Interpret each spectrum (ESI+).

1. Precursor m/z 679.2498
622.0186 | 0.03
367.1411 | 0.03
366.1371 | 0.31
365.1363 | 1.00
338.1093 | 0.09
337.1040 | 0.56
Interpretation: Formula candidates: C29H43O18+ (94% of fragment height). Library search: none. Elutes at 6 s.

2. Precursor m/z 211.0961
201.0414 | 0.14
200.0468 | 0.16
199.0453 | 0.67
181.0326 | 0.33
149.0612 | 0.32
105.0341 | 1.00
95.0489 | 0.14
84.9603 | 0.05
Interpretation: [M+H]+ of C11H14O4, probably 2-(2-Hydroxyethoxy)ethyl benzoate, O=C(OCCOCCO)c1ccccc1. Class: Benzene and substituted derivatives. Elutes at 13 s.
Annotated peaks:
149.0612 = C9H9O2+ (*CCOC(=O)c1ccccc1)
105.0341 = C7H5O+ benzoyl
95.0489 = C6H7O+
Chance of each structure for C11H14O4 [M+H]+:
2-(2-Hydroxyethoxy)ethyl benzoate, O=C(OCCOCCO)c1ccccc1, p=0.74
something else, p=0.26

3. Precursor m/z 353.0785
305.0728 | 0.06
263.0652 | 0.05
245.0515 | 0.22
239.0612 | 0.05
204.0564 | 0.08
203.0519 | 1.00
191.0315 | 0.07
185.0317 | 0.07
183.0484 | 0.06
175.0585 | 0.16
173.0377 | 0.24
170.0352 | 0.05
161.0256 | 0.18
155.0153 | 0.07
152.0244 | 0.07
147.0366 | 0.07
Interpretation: Best ion formula, uncertain: C15H23NaO2PS2+. This scan alone may not settle the call. Elutes at 15 s.

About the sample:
Sample origin: Homo sapiens
MS platform: maXis
Preparation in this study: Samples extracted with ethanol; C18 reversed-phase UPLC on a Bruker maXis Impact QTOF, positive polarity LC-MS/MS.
Clinical group: healthy late preterm infant
Material: skin swab
Method: C18 RP-UPLC maXis Impact positive mode
Accession: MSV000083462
